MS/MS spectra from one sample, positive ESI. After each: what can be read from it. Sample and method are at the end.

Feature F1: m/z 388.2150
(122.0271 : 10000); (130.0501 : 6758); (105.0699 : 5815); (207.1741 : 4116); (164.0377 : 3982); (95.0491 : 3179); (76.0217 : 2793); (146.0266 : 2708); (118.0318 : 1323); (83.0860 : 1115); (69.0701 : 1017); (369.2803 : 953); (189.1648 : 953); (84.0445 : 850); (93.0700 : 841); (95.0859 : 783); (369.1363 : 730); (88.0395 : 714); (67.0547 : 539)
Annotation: C19H34NO5S+; most likely C19H33NO5S as [M+H]+. No structure assigned. Class: Carboxylic acids and derivatives. (p = 0.87). Elutes at 347 s.
Assigned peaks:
67.0547: C5H7+
69.0701: C5H9+
76.0217: C2H6NS+
83.0860: C6H11+
84.0445: C4H6NO+
88.0395: C3H6NO2+
93.0700: C7H9+
95.0491: C6H7O+
95.0859: C7H11+
105.0699: C8H9+
118.0318: C4H8NOS+
122.0271: C3H8NO2S+
130.0501: C5H8NO3+
146.0266: C5H8NO2S+
164.0377: C5H10NO3S+
189.1648: C14H21+
207.1741: C14H23O+
Ranked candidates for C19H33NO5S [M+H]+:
CCCCCCCCCC=CC(CC(=O)O)SCC(NC(C)=O)C(=O)O (in silico): 9%
CCCCCCCCCC1CC(SCC(NC(C)=O)C(=O)O)CC(=O)O1 (in silico): 3%
other: 88%

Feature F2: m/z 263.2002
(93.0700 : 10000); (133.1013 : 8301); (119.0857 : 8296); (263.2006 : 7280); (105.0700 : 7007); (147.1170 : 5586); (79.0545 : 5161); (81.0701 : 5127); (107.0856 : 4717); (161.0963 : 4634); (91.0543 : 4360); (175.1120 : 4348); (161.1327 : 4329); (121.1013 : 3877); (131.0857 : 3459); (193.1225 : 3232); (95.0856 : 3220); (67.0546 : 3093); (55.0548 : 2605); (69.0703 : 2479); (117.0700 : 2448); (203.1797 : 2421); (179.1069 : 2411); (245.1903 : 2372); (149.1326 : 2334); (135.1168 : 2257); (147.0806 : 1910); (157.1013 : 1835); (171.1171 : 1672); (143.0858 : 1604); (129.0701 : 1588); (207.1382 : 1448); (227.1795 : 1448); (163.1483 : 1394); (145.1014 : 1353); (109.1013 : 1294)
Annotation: Tentatively the lipid FA 17:3;O (C17H28O3, [M+H-H2O]+). (p = 0.69). Elutes at 345 s.
Assigned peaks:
55.0548: C4H7+
67.0546: C5H7+
69.0703: C5H9+
79.0545: C6H7+
81.0701: C6H9+
91.0543: C7H7+
93.0700: C7H9+
95.0856: C7H11+
105.0700: C8H9+
107.0856: C8H11+
109.1013: C8H13+
117.0700: C9H9+
119.0857: C9H11+
121.1013: C9H13+
129.0701: C10H9+
131.0857: C10H11+
133.1013: C10H13+
135.1168: C10H15+
143.0858: C11H11+
145.1014: C11H13+
147.0806: C10H11O+
147.1170: C11H15+
149.1326: C11H17+
161.0963: C11H13O+
161.1327: C12H17+
163.1483: C12H19+
175.1120: C12H15O+ loss of C5H12O
179.1069: C11H15O2+ loss of C6H12
193.1225: C12H17O2+ loss of C5H10
203.1797: C15H23+ loss of C2H4O2
207.1382: C13H19O2+ loss of C4H8
227.1795: C17H23+ loss of 2 H2O
245.1903: C17H25O+ loss of H2O
263.2006: C17H27O2+ (precursor)

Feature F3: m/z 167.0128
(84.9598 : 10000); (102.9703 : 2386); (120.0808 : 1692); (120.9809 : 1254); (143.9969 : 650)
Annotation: Reads as calcium adduct ion (CaC5H7N2O2+). (p = 0.86). Elutes at 341 s.

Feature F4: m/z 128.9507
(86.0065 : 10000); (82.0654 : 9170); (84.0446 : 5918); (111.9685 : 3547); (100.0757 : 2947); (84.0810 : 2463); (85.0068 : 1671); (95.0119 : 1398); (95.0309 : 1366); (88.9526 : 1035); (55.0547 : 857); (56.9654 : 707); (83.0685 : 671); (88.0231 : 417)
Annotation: Unassigned. Elutes at 329 s.

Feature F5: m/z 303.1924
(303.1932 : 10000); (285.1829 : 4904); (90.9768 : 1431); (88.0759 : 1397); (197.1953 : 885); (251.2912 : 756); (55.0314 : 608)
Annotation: Ion formula probably C17H28NaO3+. This scan alone may not settle the call. Elutes at 347 s.

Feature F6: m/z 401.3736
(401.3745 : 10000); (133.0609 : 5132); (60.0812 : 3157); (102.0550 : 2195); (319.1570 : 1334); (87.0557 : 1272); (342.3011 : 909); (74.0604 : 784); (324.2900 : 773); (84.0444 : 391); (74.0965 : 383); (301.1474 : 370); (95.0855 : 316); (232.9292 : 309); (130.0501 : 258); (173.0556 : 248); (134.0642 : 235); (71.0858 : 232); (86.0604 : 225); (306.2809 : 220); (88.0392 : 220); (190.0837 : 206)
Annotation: Ion formula probably C23H49N2O3+. This scan alone may not settle the call. (p = 0.73). Elutes at 345 s.
Assigned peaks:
60.0812: C3H10N+
71.0858: C5H11+
74.0604: C3H8NO+
74.0965: C4H12N+
84.0444: C4H6NO+
86.0604: C4H8NO+
87.0557: C3H7N2O+
88.0392: C3H6NO2+
95.0855: C7H11+
102.0550: C4H8NO2+
130.0501: C5H8NO3+
133.0609: C4H9N2O3+
324.2900: C20H38NO2+ loss of C3H11NO
342.3011: C20H40NO3+ loss of C3H9N
401.3745: C23H49N2O3+ (precursor)

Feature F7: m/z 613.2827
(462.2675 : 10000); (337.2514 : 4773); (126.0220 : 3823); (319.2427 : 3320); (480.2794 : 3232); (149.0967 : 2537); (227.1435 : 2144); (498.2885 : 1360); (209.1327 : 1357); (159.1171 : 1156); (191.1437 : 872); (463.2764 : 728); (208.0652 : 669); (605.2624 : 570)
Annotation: Composition C26H49N2O10S2+; not identified further. Class: Steroids and steroid derivatives. (p = 0.99). Elutes at 344 s.
Assigned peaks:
126.0220: C2H8NO3S+
149.0967: C10H13O+
159.1171: C12H15+
191.1437: C13H19O+
227.1435: C16H19O+
480.2794: C22H42NO10+

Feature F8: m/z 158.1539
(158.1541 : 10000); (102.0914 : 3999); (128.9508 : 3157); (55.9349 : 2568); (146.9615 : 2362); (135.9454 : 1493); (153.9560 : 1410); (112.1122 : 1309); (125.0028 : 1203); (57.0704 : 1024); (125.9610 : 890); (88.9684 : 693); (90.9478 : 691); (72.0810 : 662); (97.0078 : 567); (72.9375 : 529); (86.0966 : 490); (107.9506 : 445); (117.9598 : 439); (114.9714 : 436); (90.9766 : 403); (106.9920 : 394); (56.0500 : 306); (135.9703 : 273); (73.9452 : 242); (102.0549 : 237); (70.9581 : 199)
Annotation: C9H20NO+; most likely C9H19NO as [M+H]+. No structure assigned. Elutes at 342 s.

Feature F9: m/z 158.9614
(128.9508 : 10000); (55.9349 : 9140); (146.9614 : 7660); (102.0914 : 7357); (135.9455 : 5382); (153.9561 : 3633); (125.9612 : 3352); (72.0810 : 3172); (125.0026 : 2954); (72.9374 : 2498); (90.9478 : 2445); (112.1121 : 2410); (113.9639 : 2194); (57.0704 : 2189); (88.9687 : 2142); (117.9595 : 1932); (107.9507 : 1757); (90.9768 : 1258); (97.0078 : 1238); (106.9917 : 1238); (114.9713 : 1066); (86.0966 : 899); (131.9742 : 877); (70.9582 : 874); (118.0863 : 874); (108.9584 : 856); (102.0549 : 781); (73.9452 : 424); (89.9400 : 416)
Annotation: Likely inorganic or metal-containing ion. (p = 0.80). Elutes at 336 s.

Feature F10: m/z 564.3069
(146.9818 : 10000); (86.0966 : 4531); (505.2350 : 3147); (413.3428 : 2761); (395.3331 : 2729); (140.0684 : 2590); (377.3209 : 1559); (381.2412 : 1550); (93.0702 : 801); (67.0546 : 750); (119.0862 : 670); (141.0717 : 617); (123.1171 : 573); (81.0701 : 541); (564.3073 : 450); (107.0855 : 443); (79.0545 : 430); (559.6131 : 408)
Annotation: Probably LPC 20:5, C28H48NO7P, as [M+Na]+. (p = 0.74). Elutes at 341 s.
Assigned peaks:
67.0546: C5H7+
79.0545: C6H7+
81.0701: C6H9+
86.0966: C5H12N+
93.0702: C7H9+
107.0855: C8H11+
119.0862: C9H11+
123.1171: C9H15+
140.0684: C5H11NNaO2+
146.9818: C2H5NaO4P+
505.2350: C25H39NaO7P+ loss of C3H9N
564.3073: C28H48NNaO7P+ (precursor)

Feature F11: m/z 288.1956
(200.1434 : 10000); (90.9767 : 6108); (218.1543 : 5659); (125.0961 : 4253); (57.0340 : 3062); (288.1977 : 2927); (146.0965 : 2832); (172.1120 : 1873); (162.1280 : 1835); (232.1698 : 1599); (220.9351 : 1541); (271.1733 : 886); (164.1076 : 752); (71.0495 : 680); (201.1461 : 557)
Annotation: Ion formula probably C18H26NO2+. This scan alone may not settle the call. (p = 0.74). Elutes at 335 s.
Assigned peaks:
57.0340: C3H5O+
71.0495: C4H7O+
125.0961: C8H13O+
146.0965: C10H12N+
162.1280: C11H16N+
164.1076: C10H14NO+
172.1120: C12H14N+
200.1434: C14H18N+ loss of C4H8O2
218.1543: C14H20NO+ loss of C4H6O
232.1698: C15H22NO+ loss of C3H4O
288.1977: C18H26NO2+ (precursor)

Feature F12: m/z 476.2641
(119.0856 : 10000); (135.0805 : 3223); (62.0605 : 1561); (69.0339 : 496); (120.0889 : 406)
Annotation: Candidate ion formulas, none certain: C26H38NO7+, score 0.85. Under C26H38NO7+: main product ions: 135.0805 C9H11O+, 119.0856 C9H11+, 69.0339 C4H5O+. Elutes at 332 s.

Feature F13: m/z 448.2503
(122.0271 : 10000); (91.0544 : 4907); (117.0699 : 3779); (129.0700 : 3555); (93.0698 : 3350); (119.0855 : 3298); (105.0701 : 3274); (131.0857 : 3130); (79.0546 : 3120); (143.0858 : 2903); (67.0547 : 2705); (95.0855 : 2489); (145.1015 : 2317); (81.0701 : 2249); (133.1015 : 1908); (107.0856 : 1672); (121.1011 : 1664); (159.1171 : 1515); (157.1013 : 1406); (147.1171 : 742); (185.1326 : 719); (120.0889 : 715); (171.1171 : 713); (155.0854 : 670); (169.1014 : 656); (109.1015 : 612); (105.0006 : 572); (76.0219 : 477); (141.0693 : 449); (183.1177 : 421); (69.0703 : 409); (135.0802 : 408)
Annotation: Ion formula probably C25H38NO4S+. (p = 0.53). Elutes at 339 s.
Assigned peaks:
67.0547: C5H7+
69.0703: C5H9+
76.0219: C2H6NS+
79.0546: C6H7+
81.0701: C6H9+
91.0544: C7H7+
93.0698: C7H9+
95.0855: C7H11+
105.0006: C3H5O2S+
105.0701: C8H9+
107.0856: C8H11+
109.1015: C8H13+
117.0699: C9H9+
119.0855: C9H11+
121.1011: C9H13+
122.0271: C3H8NO2S+
129.0700: C10H9+
131.0857: C10H11+
133.1015: C10H13+
135.0802: C9H11O+
141.0693: C11H9+
143.0858: C11H11+
145.1015: C11H13+
147.1171: C11H15+
155.0854: C12H11+
157.1013: C12H13+
159.1171: C12H15+
169.1014: C13H13+
171.1171: C13H15+
183.1177: C14H15+
185.1326: C14H17+

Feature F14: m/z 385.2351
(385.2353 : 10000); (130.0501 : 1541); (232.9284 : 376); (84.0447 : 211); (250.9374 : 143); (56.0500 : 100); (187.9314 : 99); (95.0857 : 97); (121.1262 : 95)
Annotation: Ion formula probably C22H34NaO4+. This scan alone may not settle the call. Elutes at 343 s.

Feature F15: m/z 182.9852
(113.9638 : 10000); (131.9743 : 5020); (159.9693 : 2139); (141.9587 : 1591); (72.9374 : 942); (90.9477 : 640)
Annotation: Likely inorganic or metal-containing ion. (p = 0.80). Elutes at 343 s.

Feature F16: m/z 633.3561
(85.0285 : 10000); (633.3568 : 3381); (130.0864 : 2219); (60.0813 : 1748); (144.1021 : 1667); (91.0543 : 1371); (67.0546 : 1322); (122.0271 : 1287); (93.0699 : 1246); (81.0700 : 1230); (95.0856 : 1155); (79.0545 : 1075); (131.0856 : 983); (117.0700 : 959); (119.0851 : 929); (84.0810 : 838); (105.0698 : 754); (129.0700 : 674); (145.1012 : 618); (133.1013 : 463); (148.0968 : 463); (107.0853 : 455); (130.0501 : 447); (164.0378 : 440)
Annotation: By mass alone: 145.1012 C11H13+, 144.1021 C7H14NO2+, 131.0856 C10H11+, 130.0864 C6H12NO2+, 129.0700 C10H9+, 119.0851 C9H11+, 117.0700 C9H9+, 105.0698 C8H9+, 95.0856 C7H11+, 93.0699 C7H9+, 91.0543 C7H7+, 85.0285 C4H5O2+, 84.0810 C5H10N+, 81.0700 C6H9+, 79.0545 C6H7+, 67.0546 C5H7+, 60.0813 C3H10N+. Candidate ion formulas, none certain: C34H53N2O7S+, score 0.26. Elutes at 338 s.
